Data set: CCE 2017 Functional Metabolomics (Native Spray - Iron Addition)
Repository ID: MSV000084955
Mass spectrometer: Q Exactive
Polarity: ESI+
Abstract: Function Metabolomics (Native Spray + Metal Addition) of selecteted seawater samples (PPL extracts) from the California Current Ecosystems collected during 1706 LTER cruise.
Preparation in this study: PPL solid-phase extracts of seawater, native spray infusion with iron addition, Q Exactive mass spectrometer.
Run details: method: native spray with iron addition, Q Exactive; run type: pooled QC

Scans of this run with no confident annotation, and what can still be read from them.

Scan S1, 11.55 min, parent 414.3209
271.1538; 100 (C14H23O5+)
121.0650; 65 (C8H9O+)
89.0602; 58
165.0910; 51 (C10H13O2+)
133.0859; 25
85.1017; 22 (C6H13+)
209.1168; 11 (C12H17O3+)
397.2955; 9 (C23H41O5+ loss of NH3)
93.0703; 9 (C7H9+)
177.1127; 8
247.2064; 7
147.0809; 6 (C10H11O+)
291.2320; 5
115.0760; 4 (C6H11O2+)
183.1022; 4 (C10H15O3+)
87.0449; 4 (C4H7O2+)
95.0862; 4
-> Likely formula C23H40O5 ([M+NH4]+, ion C23H44NO5+).
Candidates for C23H40O5 [M+NH4]+, with the chance of each: CCCCCCC(C)(C)c1ccc(OCCOCCOCCOCCO)cc1 0.30; none of these 0.70

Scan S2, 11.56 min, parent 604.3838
177.1273; 100 (C12H17O+)
263.1639; 61 (C16H23O3+)
207.1015; 58 (C12H15O3+)
87.0445; 34 (C4H7O2+)
121.0649; 16 (C8H9O+)
163.0752; 12 (C10H11O2+)
219.1379; 7 (C14H19O2+)
-> Likely Cc1cc(CCC(=O)OCCOCCOCCOC(=O)CCc2cc(C)c(O)c(C(C)(C)C)c2)cc(C(C)(C)C)c1O (C34H50O8, [M+NH4]+).
Candidates for C34H50O8 [M+NH4]+, with the chance of each: Cc1cc(CCC(=O)OCCOCCOCCOC(=O)CCc2cc(C)c(O)c(C(C)(C)C)c2)cc(C(C)(C)C)c1O 0.85; none of these 0.15

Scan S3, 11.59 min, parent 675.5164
675.5168; 100 (C39H72NaO7+ precursor)
537.4844; 10 (C32H66NaO4+)
559.4668; 10
95.0859; 8 (C7H11+)
139.0369; 7 (C5H8NaO3+)
419.2789; 6 (C23H40NaO5+)
433.2925; 5 (C24H42NaO5+)
109.1015; 4 (C8H13+)
81.0705; 4 (C6H9+)
89.0601; 3
85.1018; 3 (C6H13+)
97.1019; 3 (C7H13+)
99.0444; 3 (C5H7O2+)
321.2377; 2
83.0865; 2 (C6H11+)
397.2933; 2 (C21H42NaO5+)
561.5727; 2
137.1319; 2 (C10H17+)
164.8524; 2
132.8743; 2
108.8994; 2
-> Ion formula probably C39H72NaO7+.

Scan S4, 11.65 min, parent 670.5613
537.4881; 100 (C34H65O4+)
411.3105; 57 (C24H43O5+)
397.2948; 50 (C23H41O5+)
95.0861; 32 (C7H11+)
99.0445; 26 (C5H7O2+)
81.0705; 20 (C6H9+)
109.1015; 20 (C8H13+)
85.1018; 18 (C6H13+)
83.0861; 12 (C6H11+)
123.1171; 11 (C9H15+)
97.1017; 10 (C7H13+)
383.2806; 9 (C22H39O5+)
425.3256; 8 (C25H45O5+)
225.2212; 6 (C15H29O+)
239.2370; 5 (C16H31O+)
111.1174; 5 (C8H15+)
137.1330; 4
353.2680; 4
89.0607; 3
367.2855; 3
-> Ion formula probably C39H76NO7+.

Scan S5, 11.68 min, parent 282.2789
282.2787; 100 (C18H36NO+ precursor)
97.1016; 45 (C7H13+)
83.0861; 40 (C6H11+)
95.0860; 34 (C7H11+)
247.2417; 33 (C18H31+ loss of H2O + NH3)
135.1168; 30 (C10H15+)
265.2525; 27 (C18H33O+ loss of NH3)
81.0705; 26 (C6H9+)
149.1325; 25 (C11H17+)
111.1173; 22 (C8H15+)
121.1019; 21 (C9H13+)
109.1014; 19 (C8H13+)
103.0395; 16
107.0859; 16 (C8H11+)
114.0916; 14 (C6H12NO+)
125.0960; 13 (C8H13O+)
100.0763; 13 (C5H10NO+)
238.0868; 12
111.0807; 11 (C7H11O+)
97.0653; 11 (C6H9O+)
93.0702; 10 (C7H9+)
123.1170; 9 (C9H15+)
241.1195; 8
85.1017; 8 (C6H13+)
177.1634; 7
87.0444; 7
137.1328; 7 (C10H17+)
191.1788; 7
128.1068; 6 (C7H14NO+)
86.0604; 6 (C4H8NO+)
79.0549; 5 (C6H7+)
142.1225; 5 (C8H16NO+)
139.1117; 5 (C9H15O+)
80.9486; 5
163.1470; 4
131.1105; 4
-> A weak lead: FA 18:1 amide, C18H35NO, [M+H]+.

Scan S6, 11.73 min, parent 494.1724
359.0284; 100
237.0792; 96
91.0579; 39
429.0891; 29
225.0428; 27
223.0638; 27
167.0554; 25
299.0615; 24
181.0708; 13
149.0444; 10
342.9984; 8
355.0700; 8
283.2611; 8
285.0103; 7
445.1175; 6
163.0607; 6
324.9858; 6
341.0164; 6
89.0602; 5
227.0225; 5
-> Reads as siloxane background ion.

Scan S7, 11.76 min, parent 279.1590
149.0234; 100 (C8H5O3+)
219.0571; 16
204.0437; 5
-> Ion formula probably C16H23O4+. The call may need more than this one scan.

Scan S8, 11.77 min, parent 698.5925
95.0860; 100 (C7H11+)
439.3418; 92 (C26H47O5+)
453.3572; 65 (C27H49O5+)
109.1015; 60 (C8H13+)
509.4562; 41 (C32H61O4+)
81.0705; 36 (C6H9+)
425.3257; 36 (C25H45O5+)
523.4741; 31 (C33H63O4+)
467.3724; 28 (C28H51O5+)
83.0862; 20 (C6H11+)
97.1016; 18 (C7H13+)
85.1017; 16 (C6H13+)
411.3077; 15
239.0955; 15
123.1171; 14 (C9H15+)
225.0432; 13
173.1172; 11 (C9H17O3+)
137.1324; 10 (C10H17+)
481.3867; 9
167.0552; 9 (C5H11O6+)
551.5045; 8 (C35H67O4+)
159.1018; 7 (C8H15O3+)
112.0871; 6
299.0630; 6
89.0601; 6
87.0446; 6 (C4H7O2+)
111.1169; 5 (C8H15+)
79.0549; 5 (C6H7+)
91.0581; 4
254.0178; 4
151.1485; 4 (C11H19+)
93.0706; 4 (C7H9+)
490.5169; 4
292.2268; 4
183.2327; 4
194.8553; 4
-> Ion formula probably C41H80NO7+.

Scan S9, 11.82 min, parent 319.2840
89.0602; 100
85.1019; 43 (C6H13+)
151.0967; 35 (C6H15O4+)
133.0860; 17
319.2822; 10 (C18H39O4+ precursor)
310.7783; 6
273.2214; 5
211.9372; 5
111.1168; 5 (C8H15+)
117.0914; 4 (C6H13O2+)
83.0863; 4 (C6H11+)
109.0659; 4 (C7H9O+)
-> [M+H]+ of C18H38O4; a weak lead is Triethylene Glycol Monododecyl Ether, CCCCCCCCCCCCOCCOCCOCCO or something close to it.
Candidates for C18H38O4 [M+H]+, with the chance of each: Triethylene Glycol Monododecyl Ether, CCCCCCCCCCCCOCCOCCOCCO 0.69; none of these 0.31

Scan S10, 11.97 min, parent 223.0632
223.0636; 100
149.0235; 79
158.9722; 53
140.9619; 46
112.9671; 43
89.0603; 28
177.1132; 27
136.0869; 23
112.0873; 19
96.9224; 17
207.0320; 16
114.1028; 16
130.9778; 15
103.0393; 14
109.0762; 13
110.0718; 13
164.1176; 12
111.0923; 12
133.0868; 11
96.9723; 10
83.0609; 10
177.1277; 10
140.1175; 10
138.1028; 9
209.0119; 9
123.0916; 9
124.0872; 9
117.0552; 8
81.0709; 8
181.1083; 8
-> No annotation.

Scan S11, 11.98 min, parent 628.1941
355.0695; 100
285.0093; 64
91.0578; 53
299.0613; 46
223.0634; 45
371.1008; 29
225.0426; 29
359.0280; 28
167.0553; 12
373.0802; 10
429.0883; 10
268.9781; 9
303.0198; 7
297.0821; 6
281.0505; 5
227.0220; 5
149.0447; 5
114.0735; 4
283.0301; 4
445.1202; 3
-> Reads as siloxane background ion.

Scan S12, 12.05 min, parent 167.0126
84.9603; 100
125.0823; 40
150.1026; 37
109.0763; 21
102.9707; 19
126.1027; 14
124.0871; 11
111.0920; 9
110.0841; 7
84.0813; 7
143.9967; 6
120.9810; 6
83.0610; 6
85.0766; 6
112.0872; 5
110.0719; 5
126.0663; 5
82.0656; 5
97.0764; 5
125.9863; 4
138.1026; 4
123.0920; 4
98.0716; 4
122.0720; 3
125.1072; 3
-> No annotation.

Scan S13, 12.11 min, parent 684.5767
537.4878; 100 (C34H65O4+)
411.3103; 74 (C24H43O5+)
425.3258; 62 (C25H45O5+)
95.0860; 43 (C7H11+)
81.0705; 33 (C6H9+)
109.1015; 27 (C8H13+)
439.3419; 23 (C26H47O5+)
113.0600; 21 (C6H9O2+)
85.0654; 17 (C5H9O+)
397.2948; 17 (C23H41O5+)
83.0861; 16 (C6H11+)
85.1017; 15 (C6H13+)
97.1016; 14 (C7H13+)
123.1170; 13 (C9H15+)
95.0496; 10 (C6H7O+)
111.1172; 6 (C8H15+)
131.0702; 5 (C6H11O3+)
137.1325; 5 (C10H17+)
239.2363; 5
523.4719; 4 (C33H63O4+)
151.1478; 3
-> Ion formula probably C40H78NO7+.

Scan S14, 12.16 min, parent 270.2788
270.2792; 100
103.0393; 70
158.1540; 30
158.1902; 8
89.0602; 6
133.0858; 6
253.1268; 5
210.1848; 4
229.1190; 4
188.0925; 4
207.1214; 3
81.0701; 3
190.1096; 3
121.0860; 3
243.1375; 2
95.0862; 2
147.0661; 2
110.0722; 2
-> Ion formula C17H36NO+; adduct and structure open. A better scan would help confirm this.

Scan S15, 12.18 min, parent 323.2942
97.1016; 100 (C7H13+)
83.0861; 93 (C6H11+)
245.2263; 77 (C18H29+ loss of C3H10O2)
263.2370; 69 (C18H31O+ loss of C3H8O)
95.0860; 68 (C7H11+)
81.0705; 56 (C6H9+)
111.1171; 53 (C8H15+)
109.1017; 45 (C8H13+)
133.1013; 44 (C10H13+)
161.1324; 40 (C12H17+)
147.1169; 35 (C11H15+)
119.0857; 33 (C9H11+)
121.1014; 31 (C9H13+)
93.0703; 28 (C7H9+)
175.1480; 28 (C13H19+)
107.0859; 28 (C8H11+)
149.1323; 27 (C11H17+)
123.1169; 27 (C9H15+)
135.1167; 26 (C10H15+)
163.1483; 23 (C12H19+)
105.0702; 22 (C8H9+)
165.1275; 21 (C11H17O+)
189.1633; 20
137.0962; 19 (C9H13O+)
179.1431; 19 (C12H19O+)
151.1117; 16 (C10H15O+)
193.1591; 15 (C13H21O+)
125.1326; 15 (C9H17+)
165.1641; 13 (C12H21+)
91.0550; 12 (C7H7+)
281.2484; 11 (C18H33O2+ loss of C3H6)
179.1795; 11 (C13H23+)
123.0808; 10 (C8H11O+)
139.1119; 10 (C9H15O+)
137.1327; 10 (C10H17+)
111.0810; 10 (C7H11O+)
-> A weak lead: FA 18:2 ester of propanol, C21H38O2, [M+H]+.

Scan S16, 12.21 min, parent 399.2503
199.0729; 100 (C6H16O5P+)
299.1618; 41 (C12H28O6P+)
296.2945; 39
101.0965; 37 (C6H13O+)
83.0861; 26 (C6H11+)
143.0105; 16 (C2H8O5P+)
98.9846; 16 (H4O4P+)
213.0548; 7
81.0706; 6 (C6H9+)
399.2520; 5 (C18H40O7P+ precursor)
125.0005; 5 (C2H6O4P+)
127.0760; 5 (C7H11O2+)
111.0447; 4
101.0602; 3
-> Likely Tri(butoxyethyl)phosphate, CCCCOCCOP(=O)(OCCOCCCC)OCCOCCCC (C18H39O7P, [M+H]+). Likely class: Organic phosphoric acids and derivatives.
Candidates for C18H39O7P [M+H]+, with the chance of each: Tri(butoxyethyl)phosphate, CCCCOCCOP(=O)(OCCOCCCC)OCCOCCCC 0.77; none of these 0.23
